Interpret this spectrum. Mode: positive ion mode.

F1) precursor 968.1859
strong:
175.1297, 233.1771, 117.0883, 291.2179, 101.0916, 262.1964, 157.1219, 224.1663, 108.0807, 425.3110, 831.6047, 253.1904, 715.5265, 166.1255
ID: Small ions: 108.0807 C7H10N+. Elutes at 5.8 min.

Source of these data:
MS platform: maXis
Run type: blank
Project: DrugMetabolism
